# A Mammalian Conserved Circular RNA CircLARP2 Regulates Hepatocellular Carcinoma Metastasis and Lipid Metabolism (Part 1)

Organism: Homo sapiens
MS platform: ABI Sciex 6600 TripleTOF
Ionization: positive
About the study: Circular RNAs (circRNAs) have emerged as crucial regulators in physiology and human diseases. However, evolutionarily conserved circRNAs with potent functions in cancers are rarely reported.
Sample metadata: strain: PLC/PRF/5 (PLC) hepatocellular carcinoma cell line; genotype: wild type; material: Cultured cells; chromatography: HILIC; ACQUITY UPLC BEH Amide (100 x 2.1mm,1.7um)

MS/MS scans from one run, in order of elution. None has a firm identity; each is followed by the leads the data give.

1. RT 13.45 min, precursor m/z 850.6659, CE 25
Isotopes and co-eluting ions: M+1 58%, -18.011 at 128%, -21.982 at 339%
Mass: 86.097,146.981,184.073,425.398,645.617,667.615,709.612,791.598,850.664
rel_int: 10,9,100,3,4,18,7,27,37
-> Probably PC O-42:5, C50H92NO7P, as [M+H]+. Confidence 0.83.
Assigned peaks: 86.097: C5H12N+; 184.073: C5H15NO4P+; 645.617: C43H81O3+; 667.615: C42H84O3P+; 791.598: C47H84O7P+ (C3H9N lost); 850.664: C50H93NO7P+ precursor

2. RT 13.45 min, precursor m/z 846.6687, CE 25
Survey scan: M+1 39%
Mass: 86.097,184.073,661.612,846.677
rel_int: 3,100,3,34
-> Best ion formula, uncertain: C49H94NNaO6P+. This ion alone may not settle the call. Confidence 0.89.

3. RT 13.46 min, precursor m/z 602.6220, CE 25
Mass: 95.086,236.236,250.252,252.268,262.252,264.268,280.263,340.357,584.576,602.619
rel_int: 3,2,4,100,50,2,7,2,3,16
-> Best ion formula, uncertain: C41H80NO+. Confidence 0.75. The spectrum may be mixed.
Assigned peaks: 252.268: C17H34N+; 262.252: C18H32N+; 280.263: C18H34NO+; 602.619: C41H80NO+ precursor

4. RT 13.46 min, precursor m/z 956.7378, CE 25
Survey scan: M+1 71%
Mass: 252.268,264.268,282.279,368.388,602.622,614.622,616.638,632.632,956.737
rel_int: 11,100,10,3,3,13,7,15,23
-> Tentatively the lipid Hex2Cer 42:1;O2 (C54H103NO13, [M+H-H2O]+). Confidence 0.67.
Assigned peaks: 252.268: C17H34N+; 264.268: C18H34N+; 282.279: C18H36NO+; 614.622: C42H80NO+; 616.638: C42H82NO+; 956.737: C54H102NO12+ precursor

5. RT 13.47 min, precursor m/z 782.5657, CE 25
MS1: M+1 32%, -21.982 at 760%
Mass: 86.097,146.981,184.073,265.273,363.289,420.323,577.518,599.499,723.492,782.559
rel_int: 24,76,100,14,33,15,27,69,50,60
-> Low-mass fragments fit 86.097 C5H12N+. No formula scored well. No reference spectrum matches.

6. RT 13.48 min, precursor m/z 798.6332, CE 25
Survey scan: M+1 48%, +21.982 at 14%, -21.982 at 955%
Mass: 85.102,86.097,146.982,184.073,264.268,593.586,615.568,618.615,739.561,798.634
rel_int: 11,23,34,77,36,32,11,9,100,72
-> Likely formula C44H90NO7P ([M+Na]+, ion C44H90NNaO7P+). Confidence 0.75.
Assigned peaks: 85.102: C6H13+; 86.097: C5H12N+; 146.982: C2H5NaO4P+; 264.268: C18H34N+; 593.586: C39H77O3+; 615.568: C39H76NaO3+; 618.615: C39H81NNaO2+; 739.561: C41H81NaO7P+ (C3H9N lost); 798.634: C44H90NNaO7P+ precursor

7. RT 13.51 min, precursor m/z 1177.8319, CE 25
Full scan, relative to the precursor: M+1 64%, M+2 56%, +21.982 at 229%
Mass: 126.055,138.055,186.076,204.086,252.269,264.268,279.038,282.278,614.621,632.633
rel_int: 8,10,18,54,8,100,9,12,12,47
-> [M+H]+ of C62H116N2O18; a weak lead is CCCCCCCCCCCCCC=CC(O)C(COC1OC(CO)C(OC2OC(CO)C(O)C(OC3OC(CO)C(O)C(O)C3NC(C)=O)C2O)C(O)C1O)NC(=O)CCCCCCCCCCCCCCCCCCCCCCC or something close to it. Confidence 0.53.
Assigned peaks: 126.055: C6H8NO2+; 138.055: C7H8NO2+; 186.076: C8H12NO4+; 204.086: C8H14NO5+; 252.269: C17H34N+; 264.268: C18H34N+
Chance of each structure for C62H116N2O18 [M+H]+: CCCCCCCCCCCCCC=CC(O)C(COC1OC(CO)C(OC2OC(CO)C(O)C(OC3OC(CO)C(O)C(O)C3NC(C)=O)C2O)C(O)C1O)NC(=O)CCCCCCCCCCCCCCCCCCCCCCC (21%); GA2 d18:1/24:0, CCCCCCCCCCCCCC=CC(O)C(COC1OC(CO)C(OC2OC(CO)C(OC3OC(CO)C(O)C(O)C3NC(C)=O)C(O)C2O)C(O)C1O)NC(=O)CCCCCCCCCCCCCCCCCCCCCCC (11%); something else (68%)

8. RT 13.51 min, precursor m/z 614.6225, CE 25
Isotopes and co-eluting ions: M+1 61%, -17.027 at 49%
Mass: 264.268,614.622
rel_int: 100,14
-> Probably Cer 42:1;O2, C42H83NO3, as [M+H-2H2O]+. Confidence 0.88.
Assigned peaks: 264.268: C18H34N+; 614.622: C42H80NO+ precursor

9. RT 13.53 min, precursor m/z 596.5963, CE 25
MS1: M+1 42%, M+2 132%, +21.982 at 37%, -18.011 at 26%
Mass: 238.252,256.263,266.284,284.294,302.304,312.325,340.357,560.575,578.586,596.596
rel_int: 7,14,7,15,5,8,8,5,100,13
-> Composition C38H78NO3+; not identified further.

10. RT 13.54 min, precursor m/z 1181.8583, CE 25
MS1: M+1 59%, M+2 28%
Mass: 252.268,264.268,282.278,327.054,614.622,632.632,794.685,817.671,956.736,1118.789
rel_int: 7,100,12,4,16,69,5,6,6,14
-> [M+NH4]+ of C62H117NO18; a weak lead is iGb3Cer d18:1/26:0, CCCCCCCCCCCCCC=CC(O)C(COC1OC(CO)C(OC2OC(CO)C(O)C(OC3OC(CO)C(O)C(O)C3O)C2O)C(O)C1O)NC(=O)CCCCCCCCCCCCCCCCCCCCCCCCC or something close to it.

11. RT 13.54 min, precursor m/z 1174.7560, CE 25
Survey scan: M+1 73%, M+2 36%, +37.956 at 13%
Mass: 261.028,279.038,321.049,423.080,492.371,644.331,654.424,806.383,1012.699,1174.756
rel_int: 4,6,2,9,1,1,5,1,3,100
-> [M+K]+ of C60H113NO18; a weak lead is CCCCCCCCCCCCCCCCCCCCCCC=CC(O)C(COC1OC(CO)C(OC2OC(CO)C(OC3OC(CO)C(O)C(O)C3O)C(O)C2O)C(O)C1O)NC(=O)CCCCCCCCCCCCCC or something close to it. Class: Sphingolipids. This ion alone may not settle the call. Confidence 0.52.
Assigned peaks: 261.028: C12H7NO6+•; 279.038: C12H9NO7+•; 321.049: C14H11NO8+•; 1012.699: C58H101KO11+•; 1174.756: C60H113KNO18+ precursor

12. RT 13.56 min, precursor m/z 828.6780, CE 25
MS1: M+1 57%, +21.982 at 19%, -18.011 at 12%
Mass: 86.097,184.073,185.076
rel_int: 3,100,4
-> Likely formula C48H94NO7P ([M+H]+, ion C48H95NO7P+). Confidence 0.85.
Assigned peaks: 184.073: C5H15NO4P+

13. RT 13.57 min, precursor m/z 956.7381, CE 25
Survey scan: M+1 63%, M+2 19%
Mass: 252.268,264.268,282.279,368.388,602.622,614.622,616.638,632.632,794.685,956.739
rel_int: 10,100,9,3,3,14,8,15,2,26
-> Tentatively the lipid Hex2Cer 42:1;O2 (C54H103NO13, [M+H-H2O]+). Confidence 0.67.
Assigned peaks: 252.268: C17H34N+; 264.268: C18H34N+; 282.279: C18H36NO+; 614.622: C42H80NO+; 616.638: C42H82NO+; 956.739: C54H102NO12+ precursor

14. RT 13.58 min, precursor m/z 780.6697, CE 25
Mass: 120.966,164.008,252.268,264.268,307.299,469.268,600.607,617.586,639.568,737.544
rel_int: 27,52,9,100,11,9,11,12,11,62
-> Likely formula C47H91NO8 ([M+H-H2O]+, ion C47H90NO7+). The spectrum may be mixed.

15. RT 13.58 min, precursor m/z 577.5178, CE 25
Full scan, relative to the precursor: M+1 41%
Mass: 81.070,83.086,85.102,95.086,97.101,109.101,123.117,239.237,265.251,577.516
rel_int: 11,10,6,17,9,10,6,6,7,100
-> Low-mass fragments fit 123.117 C9H15+, 109.101 C8H13+, 97.101 C7H13+, 95.086 C7H11+, 85.102 C6H13+, 83.086 C6H11+, 81.070 C6H9+. No formula scored well. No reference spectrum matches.
